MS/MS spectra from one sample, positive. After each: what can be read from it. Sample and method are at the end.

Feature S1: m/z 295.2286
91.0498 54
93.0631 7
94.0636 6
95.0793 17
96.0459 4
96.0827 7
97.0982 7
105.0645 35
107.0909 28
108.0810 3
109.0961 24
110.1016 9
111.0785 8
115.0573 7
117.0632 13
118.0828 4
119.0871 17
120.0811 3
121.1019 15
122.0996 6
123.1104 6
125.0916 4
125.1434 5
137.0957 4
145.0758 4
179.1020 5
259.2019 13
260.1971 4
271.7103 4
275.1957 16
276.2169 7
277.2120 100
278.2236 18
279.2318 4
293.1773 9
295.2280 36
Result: Ion formula probably C18H31O3+. Some main peaks are unassigned, so the spectrum may be mixed. Retention 1177 s.

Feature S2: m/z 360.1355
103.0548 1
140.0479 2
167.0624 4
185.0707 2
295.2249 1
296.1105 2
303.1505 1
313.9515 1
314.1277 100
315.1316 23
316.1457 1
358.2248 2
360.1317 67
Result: [M+H]+ of C21H17N3O3; best candidate, uncertain: O=C(NC(Cc1ccccc1)C(=O)O)c1nccc2c1[nH]c1ccccc12. Class: Carboxylic acids and derivatives. Confidence 0.65. Retention 1171 s.
Fragment ions: 360.1317 = precursor | 314.1277 = C20H16N3O+
Chance of each structure for C21H17N3O3 [M+H]+: O=C(NC(Cc1ccccc1)C(=O)O)c1nccc2c1[nH]c1ccccc12: 65% | O=C(NC(Cc1ccccc1)C(=O)O)c1cc2c(cn1)[nH]c1ccccc12: 4% | none of these: 31%

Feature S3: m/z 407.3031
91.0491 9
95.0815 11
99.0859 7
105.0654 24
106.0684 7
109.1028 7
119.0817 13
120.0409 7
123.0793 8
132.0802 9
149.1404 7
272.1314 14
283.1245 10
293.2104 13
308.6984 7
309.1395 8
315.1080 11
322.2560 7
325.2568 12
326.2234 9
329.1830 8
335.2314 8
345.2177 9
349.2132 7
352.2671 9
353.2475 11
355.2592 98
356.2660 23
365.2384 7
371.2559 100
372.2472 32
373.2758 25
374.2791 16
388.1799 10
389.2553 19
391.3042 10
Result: Low-mass fragments fit 149.1404 C5H17N4O+, 132.0802 C9H10N+. Candidate ion formulas, none certain: C22H39N4O3+ (67% of fragment height). Retention 1151 s.

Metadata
Acquired on: micrOTOF-Q II
Preparation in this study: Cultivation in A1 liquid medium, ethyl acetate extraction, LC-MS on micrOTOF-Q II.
Sample: method: micrOTOF-Q II; run type: medium control; medium: A1 liquid medium; extract: ethyl acetate; material: bacterial culture extract
Data set: Marine Bacteria from Sao / Brazil
